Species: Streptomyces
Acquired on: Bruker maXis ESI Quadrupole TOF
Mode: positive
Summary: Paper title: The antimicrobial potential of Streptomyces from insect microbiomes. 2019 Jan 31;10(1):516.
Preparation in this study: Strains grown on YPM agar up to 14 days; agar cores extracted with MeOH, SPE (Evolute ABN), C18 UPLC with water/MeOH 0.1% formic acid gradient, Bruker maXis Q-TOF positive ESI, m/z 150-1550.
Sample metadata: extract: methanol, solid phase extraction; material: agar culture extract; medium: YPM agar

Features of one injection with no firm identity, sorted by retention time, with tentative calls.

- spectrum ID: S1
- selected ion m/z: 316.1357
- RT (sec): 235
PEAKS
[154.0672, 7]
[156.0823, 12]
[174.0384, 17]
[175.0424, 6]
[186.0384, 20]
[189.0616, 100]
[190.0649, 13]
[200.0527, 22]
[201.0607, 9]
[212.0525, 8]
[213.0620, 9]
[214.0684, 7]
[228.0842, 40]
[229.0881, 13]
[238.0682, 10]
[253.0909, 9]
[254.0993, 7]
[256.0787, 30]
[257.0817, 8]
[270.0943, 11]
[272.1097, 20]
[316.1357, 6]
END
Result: Precursor loses C2H6O to 270.0943. Tentative formulas, best first: C18H22NO2S+ 0.47; C12H23NNaO7+ 0.10.

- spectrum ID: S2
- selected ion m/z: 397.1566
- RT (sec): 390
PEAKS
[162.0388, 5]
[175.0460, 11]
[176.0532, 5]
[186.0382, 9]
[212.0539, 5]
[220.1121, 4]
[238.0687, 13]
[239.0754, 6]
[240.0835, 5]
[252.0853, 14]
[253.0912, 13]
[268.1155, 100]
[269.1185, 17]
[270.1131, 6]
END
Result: Precursor loses C5H7NO3 to 268.1155. Tentative formulas, best first: C22H25N2O3S+ 0.30.

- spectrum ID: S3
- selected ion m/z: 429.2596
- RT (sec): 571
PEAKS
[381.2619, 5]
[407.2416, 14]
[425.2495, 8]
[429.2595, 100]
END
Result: The ion is C24H38NaO5+. Another ion of the same compound would help confirm this.
